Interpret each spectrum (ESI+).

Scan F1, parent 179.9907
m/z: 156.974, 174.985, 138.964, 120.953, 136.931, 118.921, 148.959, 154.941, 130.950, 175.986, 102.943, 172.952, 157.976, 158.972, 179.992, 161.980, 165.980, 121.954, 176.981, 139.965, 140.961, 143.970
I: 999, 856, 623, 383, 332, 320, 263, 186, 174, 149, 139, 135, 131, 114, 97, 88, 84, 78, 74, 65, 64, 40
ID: Likely inorganic or metal-containing ion. Confidence 0.80. Eluted at 0.3 min.

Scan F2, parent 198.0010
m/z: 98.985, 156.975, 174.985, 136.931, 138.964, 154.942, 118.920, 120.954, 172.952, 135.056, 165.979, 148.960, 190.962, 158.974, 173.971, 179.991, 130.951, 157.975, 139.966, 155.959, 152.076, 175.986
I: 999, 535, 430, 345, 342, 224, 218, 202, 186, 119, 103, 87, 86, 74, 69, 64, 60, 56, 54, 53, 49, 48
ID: Likely inorganic or metal-containing ion. Confidence 0.80. Eluted at 0.3 min.

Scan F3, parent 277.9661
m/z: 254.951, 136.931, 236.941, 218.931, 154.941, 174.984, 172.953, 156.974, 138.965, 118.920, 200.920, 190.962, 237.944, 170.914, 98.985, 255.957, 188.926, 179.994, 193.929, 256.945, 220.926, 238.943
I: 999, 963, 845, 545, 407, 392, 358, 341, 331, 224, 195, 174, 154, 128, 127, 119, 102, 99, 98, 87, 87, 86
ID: Likely inorganic or metal-containing ion. Confidence 0.80. Eluted at 0.3 min.

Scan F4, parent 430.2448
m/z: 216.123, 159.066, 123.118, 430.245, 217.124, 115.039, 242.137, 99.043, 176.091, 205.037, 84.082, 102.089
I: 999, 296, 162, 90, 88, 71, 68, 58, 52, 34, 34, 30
ann: C10H18NO4+, C7H11O4+, C9H15+, C21H36NO8+ (precursor), -, C5H7O3+, C12H20NO4+, C5H7O2+, C7H14NO4+, -, -, -
ID: [M+H]+ of C21H35NO8, probably COC(=O)CCC(=O)OCCN1C(C)(C)CC(OC(=O)CCC(=O)OC)CC1(C)C. Likely class: Carboxylic acids and derivatives. Confidence 0.78. Eluted at 3.5 min.
Candidates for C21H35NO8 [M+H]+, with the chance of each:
- COC(=O)CCC(=O)OCCN1C(C)(C)CC(OC(=O)CCC(=O)OC)CC1(C)C, p=0.78
- not listed, p=0.22

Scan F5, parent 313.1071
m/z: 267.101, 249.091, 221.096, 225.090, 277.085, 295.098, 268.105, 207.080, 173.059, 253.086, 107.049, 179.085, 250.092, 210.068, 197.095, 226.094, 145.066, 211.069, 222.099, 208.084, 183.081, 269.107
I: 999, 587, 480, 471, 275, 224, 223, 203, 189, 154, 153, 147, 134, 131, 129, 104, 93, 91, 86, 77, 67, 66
ann: C17H15O3+ (CH2O2 lost), C17H13O2+ (CH2O2 + H2O lost), C16H13O+ (C2H4O4 lost), C15H13O2+ (C3H4O3 lost), C18H13O3+ (2 H2O lost), C18H15O4+ (H2O lost), -, C15H11O+, C11H9O2+, C16H13O3+ (C2H4O2 lost), C7H7O+, C14H11+, -, -, C14H13O+, -, -, -, -, -, C13H11O+, -
ID: Likely formula C18H16O5 ([M+H]+, ion C18H17O5+). Confidence 0.89. Eluted at 3.7 min.

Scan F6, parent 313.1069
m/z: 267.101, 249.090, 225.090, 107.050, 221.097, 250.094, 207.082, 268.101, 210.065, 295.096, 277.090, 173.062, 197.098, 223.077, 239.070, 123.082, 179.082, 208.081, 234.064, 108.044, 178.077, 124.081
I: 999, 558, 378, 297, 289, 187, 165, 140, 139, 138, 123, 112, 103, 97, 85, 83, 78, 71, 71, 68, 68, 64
ann: C17H15O3+ (CH2O2 lost), C17H13O2+ (CH2O2 + H2O lost), C15H13O2+ (C3H4O3 lost), C7H7O+, C16H13O+ (C2H4O4 lost), -, C15H11O+, -, -, C18H15O4+ (H2O lost), -, -, -, -, C15H11O3+ (C3H6O2 lost), C8H11O+, -, -, -, -, -, -
ID: Likely formula C18H16O5 ([M+H]+, ion C18H17O5+). Confidence 0.87. Eluted at 3.8 min.

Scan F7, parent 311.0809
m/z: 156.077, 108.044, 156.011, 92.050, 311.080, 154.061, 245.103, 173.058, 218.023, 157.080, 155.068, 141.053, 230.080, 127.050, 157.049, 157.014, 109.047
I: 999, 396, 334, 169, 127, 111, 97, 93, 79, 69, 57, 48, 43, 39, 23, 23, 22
ann: C6H10N3O2+, C6H6NO+, C6H6NO2S+, C6H6N+, C12H15N4O4S+ (precursor), C6H8N3O2+, C12H13N4O2+ (H2O2S lost), -, C6H8N3O4S+ (C6H7N lost), -, -, -, -, -, -, -, -
ID: [M+H]+ of C12H14N4O4S, probably Sulfadimethoxine, COc1cc(NS(=O)(=O)c2ccc(N)cc2)nc(OC)n1. Likely class: Benzene and substituted derivatives. Confidence 0.79. Eluted at 3.9 min.
Candidates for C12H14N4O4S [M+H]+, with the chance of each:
- Sulfadimethoxine, COc1cc(NS(=O)(=O)c2ccc(N)cc2)nc(OC)n1, p=0.79
- sulphamoprine, COc1cc(OC)nc(NS(=O)(=O)c2ccc(N)cc2)n1, p=0.09
- Sulfadoxine, COc1ncnc(NS(=O)(=O)c2ccc(N)cc2)c1OC, p=0.05
- not listed, p=0.07

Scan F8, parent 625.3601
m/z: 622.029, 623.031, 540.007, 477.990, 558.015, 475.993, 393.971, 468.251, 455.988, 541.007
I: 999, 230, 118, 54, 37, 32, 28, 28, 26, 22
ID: The ion is C34H49N4O7+. This scan alone may not settle the call. Some main peaks are unassigned, so the spectrum may be mixed. Eluted at 4.2 min.

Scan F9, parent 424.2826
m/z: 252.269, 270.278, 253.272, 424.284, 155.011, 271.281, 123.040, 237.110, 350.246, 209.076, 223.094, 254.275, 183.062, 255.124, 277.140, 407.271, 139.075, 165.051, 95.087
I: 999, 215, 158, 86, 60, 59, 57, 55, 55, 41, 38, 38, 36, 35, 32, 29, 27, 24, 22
ann: C17H34N+, C17H36NO+, -, C20H43NO6P+ (precursor), C3H8O5P+, -, -, -, C17H37NO4P+ (C3H6O2 lost), -, -, -, -, -, -, -, -, -, -
ID: Likely formula C20H42NO6P ([M+H]+, ion C20H43NO6P+). Likely class: Glycerophospholipids. Confidence 0.86. Eluted at 6.2 min.

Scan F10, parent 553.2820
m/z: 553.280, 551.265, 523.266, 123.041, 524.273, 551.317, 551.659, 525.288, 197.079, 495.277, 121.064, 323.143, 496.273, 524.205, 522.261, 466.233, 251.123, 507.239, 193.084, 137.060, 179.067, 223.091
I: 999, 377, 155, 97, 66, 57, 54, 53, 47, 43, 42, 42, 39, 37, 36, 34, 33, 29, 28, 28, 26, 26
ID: Ion formula probably C30H42NaO8+. This scan alone may not settle the call. Eluted at 6.8 min.

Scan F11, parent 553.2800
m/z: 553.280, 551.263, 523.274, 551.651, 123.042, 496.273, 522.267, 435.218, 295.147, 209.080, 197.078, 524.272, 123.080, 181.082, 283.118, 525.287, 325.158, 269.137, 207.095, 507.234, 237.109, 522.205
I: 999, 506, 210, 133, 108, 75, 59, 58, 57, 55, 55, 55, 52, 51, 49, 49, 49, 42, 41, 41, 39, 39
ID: Ion formula probably C30H42NaO8+. This scan alone may not settle the call. Eluted at 6.9 min.

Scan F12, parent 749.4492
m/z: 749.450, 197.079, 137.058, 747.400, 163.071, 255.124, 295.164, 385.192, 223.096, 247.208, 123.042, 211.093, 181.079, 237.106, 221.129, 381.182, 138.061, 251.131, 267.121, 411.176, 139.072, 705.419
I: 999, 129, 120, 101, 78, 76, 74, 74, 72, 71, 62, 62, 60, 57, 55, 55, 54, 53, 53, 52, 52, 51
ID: Ion formula probably C34H69O17+. This scan alone may not settle the call. Eluted at 6.9 min.

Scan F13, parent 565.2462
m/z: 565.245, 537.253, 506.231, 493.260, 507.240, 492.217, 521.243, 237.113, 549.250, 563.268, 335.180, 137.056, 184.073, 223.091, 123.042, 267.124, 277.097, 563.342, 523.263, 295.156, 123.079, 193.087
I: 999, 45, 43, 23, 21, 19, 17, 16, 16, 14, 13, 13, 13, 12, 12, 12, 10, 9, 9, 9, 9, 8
ann: C33H33N4O5+ (precursor), C32H33N4O4+ (CO lost), -, C31H33N4O2+ (C2O3 lost), C31H31N4O3+ (C2H2O2 lost), C32H30NO4+ (CH3N3O lost), -, -, -, -, C26H23+, -, -, -, -, -, C17H13N2O2+, -, -, -, -, -
ID: Ion formula probably C33H33N4O5+. This scan alone may not settle the call. Confidence 0.73. Eluted at 7.0 min.

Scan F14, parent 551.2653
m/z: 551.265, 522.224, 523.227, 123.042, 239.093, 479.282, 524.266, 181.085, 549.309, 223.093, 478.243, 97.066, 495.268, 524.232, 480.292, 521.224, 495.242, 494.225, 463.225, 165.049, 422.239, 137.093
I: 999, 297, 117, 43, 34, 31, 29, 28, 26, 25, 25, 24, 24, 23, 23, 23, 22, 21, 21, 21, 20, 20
ann: C33H35N4O4+ (precursor), -, -, -, C13H11N4O+, C31H35N4O+ (C2O3 lost), -, -, -, -, -, C6H9O+, C32H35N2O3+ (CN2O lost), -, -, -, C30H31N4O3+ (C3H4O lost), -, -, -, -, -
ID: [M+H]+ of C33H34N4O4; best candidate, uncertain: C=Cc1c2[nH]c(c1C)C=C1NC(=C3c4[nH]c(c(C)c4C(=O)C3C(=O)OC)C=c3[nH]c(c(C=O)c3CC)=C2)C(C)C1C. Confidence 0.50. Eluted at 7.0 min.
Candidates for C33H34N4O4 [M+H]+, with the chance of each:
- C=Cc1c2[nH]c(c1C)C=C1NC(=C3c4[nH]c(c(C)c4C(=O)C3C(=O)OC)C=c3[nH]c(c(C=O)c3CC)=C2)C(C)C1C, p=0.50
- not listed, p=0.50

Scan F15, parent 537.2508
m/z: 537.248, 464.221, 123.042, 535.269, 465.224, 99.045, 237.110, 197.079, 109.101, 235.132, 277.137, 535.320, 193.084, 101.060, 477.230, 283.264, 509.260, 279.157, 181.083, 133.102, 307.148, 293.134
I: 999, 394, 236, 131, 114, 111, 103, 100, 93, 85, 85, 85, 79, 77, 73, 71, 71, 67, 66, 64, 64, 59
ann: C32H33N4O4+ (precursor), C31H30NO3+ (CH3N3O lost), -, -, -, -, -, -, C8H13+, -, -, -, -, C5H9O2+, C30H29N4O2+ (C2H4O2 lost), -, -, -, -, C10H13+, C24H19+, C23H17+
ID: Likely formula C32H32N4O4 ([M+H]+, ion C32H33N4O4+). This scan alone may not settle the call. Confidence 0.73. Eluted at 7.5 min.
Candidates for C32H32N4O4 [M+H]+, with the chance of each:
- C=Cc1c(C)c2cc3nc(cc4[nH]c(cc5nc(cc1[nH]2)C(C)=C5CC)c(C)c4C(=O)O)C(CCC(=O)O)=C3C, p=0.08
- CCC1=C(C)C2=CC3=NC(=CC4=NC(=CC5=NC(=CC1=N2)C(C)=C5)C(C)=C4CCC(=O)O)C(CCC(=O)O)=C3C, p=0.04
- not listed, p=0.88

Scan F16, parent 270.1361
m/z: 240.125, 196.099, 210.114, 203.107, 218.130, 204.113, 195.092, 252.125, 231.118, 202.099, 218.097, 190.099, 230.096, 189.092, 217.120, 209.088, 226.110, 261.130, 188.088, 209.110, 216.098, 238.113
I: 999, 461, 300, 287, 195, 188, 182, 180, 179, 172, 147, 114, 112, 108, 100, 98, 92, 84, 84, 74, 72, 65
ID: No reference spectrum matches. Formula candidates: C12H21N3O2P+ 0.08. Mass differences fit H2O to 252.125, CH2O to 240.125, C2H4O2 to 210.114. Eluted at 7.9 min.

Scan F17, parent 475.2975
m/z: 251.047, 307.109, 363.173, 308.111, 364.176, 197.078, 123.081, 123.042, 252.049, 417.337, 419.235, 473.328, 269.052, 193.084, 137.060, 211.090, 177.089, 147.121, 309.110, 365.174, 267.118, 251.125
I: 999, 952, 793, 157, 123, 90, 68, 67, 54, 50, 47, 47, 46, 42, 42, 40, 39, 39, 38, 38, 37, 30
ann: C12H12O4P+, C16H20O4P+, C20H28O4P+, -, -, -, C8H11O+, -, -, -, C24H36O4P+ (C4H8 lost), -, -, -, -, -, -, -, -, -, -, -
ID: Likely formula C28H43O4P ([M+H]+, ion C28H44O4P+). Likely class: Organic phosphoric acids and derivatives. Confidence 0.87. Eluted at 8.0 min.
Candidates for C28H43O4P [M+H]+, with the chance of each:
- bis(2,4-ditert-butylphenyl) hydrogen phosphate, CC(C)(C)c1ccc(OP(=O)(O)Oc2ccc(C(C)(C)C)cc2C(C)(C)C)c(C(C)(C)C)c1, p=0.30
- bis(2,6-ditert-butylphenyl) hydrogen phosphate, CC(C)(C)c1cccc(C(C)(C)C)c1OP(=O)(O)Oc1c(C(C)(C)C)cccc1C(C)(C)C, p=0.07
- CC(C)(C)CC(C)(C)c1ccc(OP(=O)(O)Oc2ccc(C(C)(C)CC(C)(C)C)cc2)cc1, p=0.04
- bis(3,5-ditert-butylphenyl) hydrogen phosphate, CC(C)(C)c1cc(OP(=O)(O)Oc2cc(C(C)(C)C)cc(C(C)(C)C)c2)cc(C(C)(C)C)c1, p=0.03
- not listed, p=0.56

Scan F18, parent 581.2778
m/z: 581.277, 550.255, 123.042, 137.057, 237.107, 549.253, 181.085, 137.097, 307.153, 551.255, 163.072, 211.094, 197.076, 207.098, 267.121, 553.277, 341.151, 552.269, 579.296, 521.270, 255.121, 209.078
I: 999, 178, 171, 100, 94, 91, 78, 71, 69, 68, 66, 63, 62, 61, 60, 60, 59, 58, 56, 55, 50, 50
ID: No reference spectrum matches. No confident formula. Mass differences fit CH4O to 549.253. By mass alone: 137.097 C9H13O+. Eluted at 8.4 min.

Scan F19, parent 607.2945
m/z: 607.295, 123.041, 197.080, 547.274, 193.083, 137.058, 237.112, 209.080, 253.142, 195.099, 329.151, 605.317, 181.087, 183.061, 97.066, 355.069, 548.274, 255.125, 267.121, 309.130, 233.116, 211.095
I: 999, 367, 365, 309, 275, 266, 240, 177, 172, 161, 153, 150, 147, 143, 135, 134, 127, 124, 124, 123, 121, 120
ann: C36H39N4O5+ (precursor), -, -, C34H35N4O3+ (C2H4O2 lost), -, -, -, -, -, -, C18H21N2O4+, -, -, -, C6H9O+, C21H11N2O4+, -, -, -, C23H17O+, C14H17O3+, -
ID: Ion formula probably C36H39N4O5+. This scan alone may not settle the call. Confidence 0.65. Eluted at 8.9 min.

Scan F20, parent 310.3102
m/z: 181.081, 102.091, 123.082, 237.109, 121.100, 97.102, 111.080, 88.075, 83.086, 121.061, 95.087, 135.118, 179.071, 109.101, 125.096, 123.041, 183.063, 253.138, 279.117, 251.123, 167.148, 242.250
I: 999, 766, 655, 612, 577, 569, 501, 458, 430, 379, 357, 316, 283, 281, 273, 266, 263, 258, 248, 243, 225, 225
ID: Ion formula probably C20H40NO+. Eluted at 9.0 min.

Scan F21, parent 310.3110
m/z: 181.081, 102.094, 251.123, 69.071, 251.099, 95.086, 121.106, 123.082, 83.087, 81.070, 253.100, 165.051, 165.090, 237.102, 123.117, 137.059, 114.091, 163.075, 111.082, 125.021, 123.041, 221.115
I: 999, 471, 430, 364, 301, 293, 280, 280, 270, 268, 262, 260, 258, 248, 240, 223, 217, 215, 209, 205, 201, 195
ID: Ion formula probably C20H40NO+. This scan alone may not settle the call. Some main peaks are unassigned, so the spectrum may be mixed. Eluted at 9.2 min.

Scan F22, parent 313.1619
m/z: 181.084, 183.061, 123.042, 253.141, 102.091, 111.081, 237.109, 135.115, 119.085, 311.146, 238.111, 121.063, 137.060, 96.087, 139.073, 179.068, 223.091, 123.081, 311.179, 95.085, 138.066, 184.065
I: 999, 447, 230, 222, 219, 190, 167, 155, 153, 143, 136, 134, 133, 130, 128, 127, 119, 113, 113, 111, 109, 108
ann: -, -, -, C12H22NaO4+ (C2H4O2 lost), -, C7H11O+, -, -, C9H11+, -, -, -, -, -, C6H12NaO2+, -, -, C8H11O+, -, C7H11+, -, -
ID: Likely formula C14H26O6 ([M+Na]+, ion C14H26NaO6+). Confidence 0.72. Eluted at 9.3 min.

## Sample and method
Organism or sample type: Ceratotherium simum simum
Acquired on: maXis
Preparation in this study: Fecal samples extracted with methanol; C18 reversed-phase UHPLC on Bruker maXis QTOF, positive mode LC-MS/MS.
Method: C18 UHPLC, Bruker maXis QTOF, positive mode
Extract: methanol
Material: feces
Data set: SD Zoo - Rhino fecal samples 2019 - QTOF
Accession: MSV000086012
